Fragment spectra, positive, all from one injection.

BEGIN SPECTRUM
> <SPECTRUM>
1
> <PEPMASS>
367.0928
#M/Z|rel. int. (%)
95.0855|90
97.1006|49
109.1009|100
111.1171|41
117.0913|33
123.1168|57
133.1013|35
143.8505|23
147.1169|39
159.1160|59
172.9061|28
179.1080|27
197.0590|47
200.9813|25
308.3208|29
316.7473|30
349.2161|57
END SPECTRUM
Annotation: Low-mass fragments fit 159.1160 C12H15+, 147.1169 C11H15+, 133.1013 C10H13+, 123.1168 C9H15+, 117.0913 C6H13O2+, 111.1171 C8H15+, 109.1009 C8H13+, 97.1006 C7H13+, 95.0855 C7H11+. Ranked ion formulas (unconfirmed): C22H16NaO4+, score 0.10; C18H20ClO6+, score 0.10. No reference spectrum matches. tR 76.9 min.

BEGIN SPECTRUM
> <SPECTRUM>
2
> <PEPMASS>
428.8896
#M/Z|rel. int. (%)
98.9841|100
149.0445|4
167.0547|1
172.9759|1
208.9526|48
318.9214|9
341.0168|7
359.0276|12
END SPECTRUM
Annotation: Ion formula C9H16Cl6O4P+; adduct and structure open. tR 76.9 min.

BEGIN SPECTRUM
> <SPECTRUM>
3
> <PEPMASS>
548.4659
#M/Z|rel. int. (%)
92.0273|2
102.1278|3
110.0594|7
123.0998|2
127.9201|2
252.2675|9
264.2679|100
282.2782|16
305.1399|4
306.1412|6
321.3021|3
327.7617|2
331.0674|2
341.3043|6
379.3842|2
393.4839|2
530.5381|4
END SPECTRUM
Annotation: Ranked ion formulas (unconfirmed): C34H62NO4+, score 0.80. Under C34H62NO4+: fragment formulas: 341.3043 C21H41O3+, 282.2782 C18H36NO+, 264.2679 C18H34N+, 252.2675 C17H34N+. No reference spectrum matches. tR 77.1 min.

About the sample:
Species: Mus musculus
Mass spectrometer: LTQ Orbitrap Velos
This injection: extract: MPLEx chloroform/methanol, lipid phase; time: 4 days; material: brain cortex; strain: C57BL/6J; method: LC-MS/MS lipidomics, positive mode, C18 150 mm; treatment: West Nile virus E218A mutant
Study: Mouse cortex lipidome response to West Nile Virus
